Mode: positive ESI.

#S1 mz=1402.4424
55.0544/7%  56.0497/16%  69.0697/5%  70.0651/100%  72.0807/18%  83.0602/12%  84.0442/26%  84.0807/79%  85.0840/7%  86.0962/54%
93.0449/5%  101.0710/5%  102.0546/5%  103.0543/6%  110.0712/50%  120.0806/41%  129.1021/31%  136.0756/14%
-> By mass alone: 136.0756 C8H10NO+, 129.1021 C6H13N2O+, 120.0806 C8H10N+, 110.0712 C5H8N3+, 103.0543 C8H7+, 102.0546 C4H8NO2+, 86.0962 C5H12N+, 84.0807 C5H10N+, 84.0442 C4H6NO+, 83.0602 C4H7N2+, 72.0807 C4H10N+, 70.0651 C4H8N+, 69.0697 C5H9+, 56.0497 C3H6N+, 55.0544 C4H7+. Formula: undetermined. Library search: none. tR 6.5 min.

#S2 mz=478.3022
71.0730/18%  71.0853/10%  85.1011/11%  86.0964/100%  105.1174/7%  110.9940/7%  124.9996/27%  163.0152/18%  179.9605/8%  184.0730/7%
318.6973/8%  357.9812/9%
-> By mass alone: 86.0964 C5H12N+, 85.1011 C6H13+, 71.0853 C5H11+. Formula: undetermined. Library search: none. tR 7.6 min.

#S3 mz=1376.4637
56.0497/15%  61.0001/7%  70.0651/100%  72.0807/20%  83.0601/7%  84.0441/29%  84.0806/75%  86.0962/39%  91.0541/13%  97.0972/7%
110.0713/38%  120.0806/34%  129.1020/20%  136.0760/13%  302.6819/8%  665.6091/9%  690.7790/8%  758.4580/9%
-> By mass alone: 136.0760 C8H10NO+, 129.1020 C6H13N2O+, 120.0806 C8H10N+, 110.0713 C5H8N3+, 91.0541 C7H7+, 86.0962 C5H12N+, 84.0806 C5H10N+, 84.0441 C4H6NO+, 83.0601 C4H7N2+, 72.0807 C4H10N+, 70.0651 C4H8N+, 56.0497 C3H6N+. Formula: undetermined. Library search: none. tR 7.0 min.

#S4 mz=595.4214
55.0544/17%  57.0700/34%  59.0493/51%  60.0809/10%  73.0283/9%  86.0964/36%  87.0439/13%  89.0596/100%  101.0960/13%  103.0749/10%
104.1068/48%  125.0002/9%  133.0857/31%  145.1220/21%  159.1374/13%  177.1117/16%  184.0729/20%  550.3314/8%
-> By mass alone: 159.1374 C9H19O2+, 145.1220 C8H17O2+, 133.0857 C6H13O3+, 104.1068 C5H14NO+, 103.0749 C5H11O2+, 101.0960 C6H13O+, 89.0596 C4H9O2+, 87.0439 C4H7O2+, 86.0964 C5H12N+, 73.0283 C3H5O2+, 60.0809 C3H10N+, 59.0493 C3H7O+, 57.0700 C4H9+, 55.0544 C4H7+. Formula: undetermined. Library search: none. tR 7.3 min.

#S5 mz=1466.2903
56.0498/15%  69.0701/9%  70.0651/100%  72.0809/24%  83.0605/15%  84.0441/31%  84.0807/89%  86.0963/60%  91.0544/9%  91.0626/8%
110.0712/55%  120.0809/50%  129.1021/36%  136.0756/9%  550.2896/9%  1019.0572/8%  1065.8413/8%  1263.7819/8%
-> By mass alone: 136.0756 C8H10NO+, 129.1021 C6H13N2O+, 120.0809 C8H10N+, 110.0712 C5H8N3+, 91.0544 C7H7+, 86.0963 C5H12N+, 84.0807 C5H10N+, 84.0441 C4H6NO+, 83.0605 C4H7N2+, 72.0809 C4H10N+, 70.0651 C4H8N+, 69.0701 C5H9+, 56.0498 C3H6N+. Formula: undetermined. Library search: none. tR 6.7 min.

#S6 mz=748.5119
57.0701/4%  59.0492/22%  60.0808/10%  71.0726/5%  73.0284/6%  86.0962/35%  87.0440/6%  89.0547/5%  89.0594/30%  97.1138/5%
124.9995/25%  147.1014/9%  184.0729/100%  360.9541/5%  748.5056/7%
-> Best ion formula, uncertain: C39H75NO10P+. tR 9.3 min.
Peak assignments: 57.0701 C4H9+ | 59.0492 C3H7O+ | 60.0808 C3H10N+ | 73.0284 C3H5O2+ | 86.0962 C5H12N+ | 87.0440 C4H7O2+ | 124.9995 C2H6O4P+ | 147.1014 C7H15O3+ | 184.0729 C5H15NO4P+ | 748.5056 C39H75NO10P+ precursor

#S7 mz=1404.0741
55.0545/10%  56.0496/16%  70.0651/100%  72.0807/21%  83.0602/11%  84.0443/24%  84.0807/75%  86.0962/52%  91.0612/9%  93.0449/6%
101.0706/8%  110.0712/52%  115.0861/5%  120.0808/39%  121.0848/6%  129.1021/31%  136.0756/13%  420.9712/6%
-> By mass alone: 136.0756 C8H10NO+, 129.1021 C6H13N2O+, 120.0808 C8H10N+, 115.0861 C5H11N2O+, 110.0712 C5H8N3+, 101.0706 C4H9N2O+, 93.0449 C5H5N2+, 86.0962 C5H12N+, 84.0807 C5H10N+, 84.0443 C4H6NO+, 83.0602 C4H7N2+, 72.0807 C4H10N+, 70.0651 C4H8N+, 56.0496 C3H6N+, 55.0545 C4H7+. Formula: undetermined. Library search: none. tR 6.7 min.

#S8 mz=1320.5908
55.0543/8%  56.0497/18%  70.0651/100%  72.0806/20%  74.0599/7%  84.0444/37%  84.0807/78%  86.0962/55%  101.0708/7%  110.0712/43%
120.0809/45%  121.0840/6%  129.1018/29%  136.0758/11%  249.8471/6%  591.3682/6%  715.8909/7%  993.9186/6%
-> By mass alone: 136.0758 C8H10NO+, 129.1018 C6H13N2O+, 120.0809 C8H10N+, 110.0712 C5H8N3+, 101.0708 C4H9N2O+, 86.0962 C5H12N+, 84.0807 C5H10N+, 84.0444 C4H6NO+, 74.0599 C3H8NO+, 72.0806 C4H10N+, 70.0651 C4H8N+, 56.0497 C3H6N+, 55.0543 C4H7+. Formula: undetermined. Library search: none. tR 6.9 min.

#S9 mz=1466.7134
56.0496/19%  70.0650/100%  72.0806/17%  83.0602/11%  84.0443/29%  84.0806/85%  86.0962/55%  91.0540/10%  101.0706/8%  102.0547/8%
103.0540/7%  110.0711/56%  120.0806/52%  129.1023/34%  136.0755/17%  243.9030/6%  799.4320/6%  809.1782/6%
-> By mass alone: 136.0755 C8H10NO+, 129.1023 C6H13N2O+, 120.0806 C8H10N+, 110.0711 C5H8N3+, 103.0540 C8H7+, 102.0547 C4H8NO2+, 101.0706 C4H9N2O+, 91.0540 C7H7+, 86.0962 C5H12N+, 84.0806 C5H10N+, 84.0443 C4H6NO+, 83.0602 C4H7N2+, 72.0806 C4H10N+, 70.0650 C4H8N+, 56.0496 C3H6N+. Formula: undetermined. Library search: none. tR 7.2 min.

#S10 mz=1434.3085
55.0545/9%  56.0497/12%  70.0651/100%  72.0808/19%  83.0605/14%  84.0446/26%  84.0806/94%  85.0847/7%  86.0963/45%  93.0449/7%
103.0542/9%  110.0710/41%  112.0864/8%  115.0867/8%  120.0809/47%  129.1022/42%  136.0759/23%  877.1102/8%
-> By mass alone: 136.0759 C8H10NO+, 129.1022 C6H13N2O+, 120.0809 C8H10N+, 115.0867 C5H11N2O+, 112.0864 C5H10N3+, 110.0710 C5H8N3+, 103.0542 C8H7+, 93.0449 C5H5N2+, 86.0963 C5H12N+, 84.0806 C5H10N+, 84.0446 C4H6NO+, 83.0605 C4H7N2+, 72.0808 C4H10N+, 70.0651 C4H8N+, 56.0497 C3H6N+, 55.0545 C4H7+. Formula: undetermined. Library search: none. tR 7.1 min.

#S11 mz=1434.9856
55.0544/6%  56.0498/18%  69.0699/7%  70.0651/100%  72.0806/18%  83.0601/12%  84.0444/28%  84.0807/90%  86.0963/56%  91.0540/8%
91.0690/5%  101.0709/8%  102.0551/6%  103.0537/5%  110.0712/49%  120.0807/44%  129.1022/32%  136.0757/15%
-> By mass alone: 136.0757 C8H10NO+, 129.1022 C6H13N2O+, 120.0807 C8H10N+, 110.0712 C5H8N3+, 103.0537 C8H7+, 102.0551 C4H8NO2+, 101.0709 C4H9N2O+, 91.0540 C7H7+, 86.0963 C5H12N+, 84.0807 C5H10N+, 84.0444 C4H6NO+, 83.0601 C4H7N2+, 72.0806 C4H10N+, 70.0651 C4H8N+, 69.0699 C5H9+, 56.0498 C3H6N+, 55.0544 C4H7+. Formula: undetermined. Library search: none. tR 6.9 min.

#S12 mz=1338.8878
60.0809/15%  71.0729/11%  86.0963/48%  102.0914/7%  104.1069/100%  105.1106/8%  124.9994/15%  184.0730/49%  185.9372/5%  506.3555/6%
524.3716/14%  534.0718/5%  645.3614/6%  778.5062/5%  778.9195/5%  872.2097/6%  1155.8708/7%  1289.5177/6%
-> By mass alone: 104.1069 C5H14NO+, 102.0914 C5H12NO+, 86.0963 C5H12N+, 60.0809 C3H10N+. Formula: undetermined. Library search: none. tR 8.2 min.

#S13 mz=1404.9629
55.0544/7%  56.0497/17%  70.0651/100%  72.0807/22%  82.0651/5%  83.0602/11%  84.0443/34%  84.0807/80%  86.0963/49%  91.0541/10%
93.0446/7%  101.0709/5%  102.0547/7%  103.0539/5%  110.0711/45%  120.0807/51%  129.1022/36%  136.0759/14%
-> By mass alone: 136.0759 C8H10NO+, 129.1022 C6H13N2O+, 120.0807 C8H10N+, 110.0711 C5H8N3+, 103.0539 C8H7+, 102.0547 C4H8NO2+, 101.0709 C4H9N2O+, 93.0446 C5H5N2+, 91.0541 C7H7+, 86.0963 C5H12N+, 84.0807 C5H10N+, 84.0443 C4H6NO+, 83.0602 C4H7N2+, 82.0651 C5H8N+, 72.0807 C4H10N+, 70.0651 C4H8N+, 56.0497 C3H6N+, 55.0544 C4H7+. Formula: undetermined. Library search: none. tR 6.7 min.

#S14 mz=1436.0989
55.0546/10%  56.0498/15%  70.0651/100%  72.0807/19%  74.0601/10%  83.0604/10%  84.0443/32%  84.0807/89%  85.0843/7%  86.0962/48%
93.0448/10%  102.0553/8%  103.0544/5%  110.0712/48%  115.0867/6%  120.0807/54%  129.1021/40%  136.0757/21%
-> By mass alone: 136.0757 C8H10NO+, 129.1021 C6H13N2O+, 120.0807 C8H10N+, 115.0867 C5H11N2O+, 110.0712 C5H8N3+, 103.0544 C8H7+, 102.0553 C4H8NO2+, 93.0448 C5H5N2+, 86.0962 C5H12N+, 84.0807 C5H10N+, 84.0443 C4H6NO+, 83.0604 C4H7N2+, 74.0601 C3H8NO+, 72.0807 C4H10N+, 70.0651 C4H8N+, 56.0498 C3H6N+, 55.0546 C4H7+. Formula: undetermined. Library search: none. tR 7.1 min.

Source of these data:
Species: Mus musculus
MS platform: Q Exactive
Study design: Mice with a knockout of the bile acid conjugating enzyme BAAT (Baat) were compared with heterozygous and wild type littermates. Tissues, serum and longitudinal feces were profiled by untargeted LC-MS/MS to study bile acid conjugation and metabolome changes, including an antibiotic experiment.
Run details: material: blood serum; genotype: wild type; extract: 70% methanol
Data set: BAAT knockout mouse metabolome
Tags: Mouse, bile acid, BAAT
